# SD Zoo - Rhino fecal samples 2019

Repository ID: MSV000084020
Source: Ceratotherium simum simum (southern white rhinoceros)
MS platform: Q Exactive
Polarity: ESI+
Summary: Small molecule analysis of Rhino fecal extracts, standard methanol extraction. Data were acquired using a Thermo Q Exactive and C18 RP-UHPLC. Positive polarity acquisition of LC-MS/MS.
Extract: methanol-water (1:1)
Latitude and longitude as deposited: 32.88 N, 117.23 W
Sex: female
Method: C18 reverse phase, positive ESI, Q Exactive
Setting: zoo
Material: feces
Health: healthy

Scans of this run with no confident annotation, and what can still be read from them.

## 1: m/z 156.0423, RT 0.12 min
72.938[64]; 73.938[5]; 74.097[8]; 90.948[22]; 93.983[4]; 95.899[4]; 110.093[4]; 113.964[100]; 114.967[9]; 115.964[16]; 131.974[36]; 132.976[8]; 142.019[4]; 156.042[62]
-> Reads as inorganic or metal-containing ion. This scan alone may not settle the call. Confidence 0.78.

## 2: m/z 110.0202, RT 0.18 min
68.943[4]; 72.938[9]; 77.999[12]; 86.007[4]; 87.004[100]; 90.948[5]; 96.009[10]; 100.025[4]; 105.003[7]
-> Likely magnesium adduct ion: MgC2H4N3O+. Confidence 0.92.

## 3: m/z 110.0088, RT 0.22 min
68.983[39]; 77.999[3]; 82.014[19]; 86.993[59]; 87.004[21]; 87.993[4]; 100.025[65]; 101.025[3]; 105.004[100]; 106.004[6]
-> Likely magnesium adduct ion: MgC3H4NO2+. Confidence 0.97.

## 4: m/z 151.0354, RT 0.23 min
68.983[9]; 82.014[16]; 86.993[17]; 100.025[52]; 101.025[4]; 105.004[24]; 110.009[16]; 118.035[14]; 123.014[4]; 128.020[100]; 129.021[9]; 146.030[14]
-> Likely magnesium adduct ion: MgC5H7N2O2+. Confidence 0.79.

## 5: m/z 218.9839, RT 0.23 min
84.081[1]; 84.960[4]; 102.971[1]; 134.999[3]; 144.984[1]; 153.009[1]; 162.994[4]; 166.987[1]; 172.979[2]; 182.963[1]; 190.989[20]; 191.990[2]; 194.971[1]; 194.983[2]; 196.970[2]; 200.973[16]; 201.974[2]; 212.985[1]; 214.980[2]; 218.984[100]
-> Best ion formula, uncertain: C7H4N2NaO3S+. This spectrum alone may not be enough to confirm it. Confidence 0.69.
Annotated peaks: 134.999: C4H4N2NaS+ (loss of C3O3); 162.994: C5H4N2NaOS+ (loss of C2O2); 190.989: C6H4N2NaO2S+ (loss of CO); 218.984: precursor

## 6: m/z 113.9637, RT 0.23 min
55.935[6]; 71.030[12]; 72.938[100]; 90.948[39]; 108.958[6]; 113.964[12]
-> Likely iron adduct ion: FeC2H4NO+. Confidence 0.97.

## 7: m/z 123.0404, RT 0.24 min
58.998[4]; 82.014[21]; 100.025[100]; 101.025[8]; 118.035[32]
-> Likely magnesium adduct ion: MgC4H7N2O+. Confidence 0.89.

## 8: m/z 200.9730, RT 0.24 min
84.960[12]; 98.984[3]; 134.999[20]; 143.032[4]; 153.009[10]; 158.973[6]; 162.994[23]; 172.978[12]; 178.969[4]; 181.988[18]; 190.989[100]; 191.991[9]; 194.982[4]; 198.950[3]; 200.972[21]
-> Likely magnesium adduct ion: MgC8H3NO2S+. Confidence 0.62.

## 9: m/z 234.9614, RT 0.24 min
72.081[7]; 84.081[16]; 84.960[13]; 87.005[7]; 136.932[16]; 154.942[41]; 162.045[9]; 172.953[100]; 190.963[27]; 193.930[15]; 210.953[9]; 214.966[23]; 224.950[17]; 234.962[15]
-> Reads as inorganic or metal-containing ion. Confidence 0.80.

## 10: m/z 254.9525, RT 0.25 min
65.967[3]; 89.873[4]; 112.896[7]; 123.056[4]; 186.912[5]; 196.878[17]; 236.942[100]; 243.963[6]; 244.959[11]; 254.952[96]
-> Reads as inorganic or metal-containing ion. Confidence 0.80.

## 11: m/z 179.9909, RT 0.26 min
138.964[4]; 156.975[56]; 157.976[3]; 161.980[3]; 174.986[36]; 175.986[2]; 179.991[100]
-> Reads as inorganic or metal-containing ion. Confidence 0.80.

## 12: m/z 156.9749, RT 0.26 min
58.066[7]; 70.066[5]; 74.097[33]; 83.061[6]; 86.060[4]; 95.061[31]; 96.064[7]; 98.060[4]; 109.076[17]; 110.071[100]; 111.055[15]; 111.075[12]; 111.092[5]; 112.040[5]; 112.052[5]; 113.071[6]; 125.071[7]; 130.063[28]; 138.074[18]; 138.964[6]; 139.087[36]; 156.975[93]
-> No confident match or formula.

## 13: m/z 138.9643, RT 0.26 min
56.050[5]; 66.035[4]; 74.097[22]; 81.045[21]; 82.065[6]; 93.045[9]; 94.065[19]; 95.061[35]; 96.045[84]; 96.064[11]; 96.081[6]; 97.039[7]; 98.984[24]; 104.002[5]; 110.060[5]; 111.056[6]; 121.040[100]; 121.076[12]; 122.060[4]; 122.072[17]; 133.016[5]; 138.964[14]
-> No confident match or formula.

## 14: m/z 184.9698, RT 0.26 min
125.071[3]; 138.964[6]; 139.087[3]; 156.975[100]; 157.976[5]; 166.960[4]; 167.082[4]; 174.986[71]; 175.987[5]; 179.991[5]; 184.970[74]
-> Reads as inorganic or metal-containing ion. This scan alone may not settle the call. Confidence 0.78.

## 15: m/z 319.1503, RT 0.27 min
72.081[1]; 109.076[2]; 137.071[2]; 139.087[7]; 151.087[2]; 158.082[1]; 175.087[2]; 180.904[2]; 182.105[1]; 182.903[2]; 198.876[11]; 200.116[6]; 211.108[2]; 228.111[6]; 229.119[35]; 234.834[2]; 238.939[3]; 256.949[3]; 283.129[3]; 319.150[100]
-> Best ion formula, uncertain: C13H23N2O7+. This scan alone may not settle the call. Confidence 0.78.
Annotated peaks: 109.076: C6H9N2+; 137.071: C7H9N2O+ (loss of C6H14O6); 139.087: C7H11N2O+ (loss of C6H12O6); 151.087: C8H11N2O+ (loss of C5H12O6); 175.087: C10H11N2O+ (loss of C3H12O6); 211.108: C10H15N2O3+ (loss of C3H8O4); 228.111: C10H16N2O4+•; 229.119: C10H17N2O4+ (loss of C3H6O3); 283.129: C13H19N2O5+ (loss of 2 H2O); 319.150: precursor
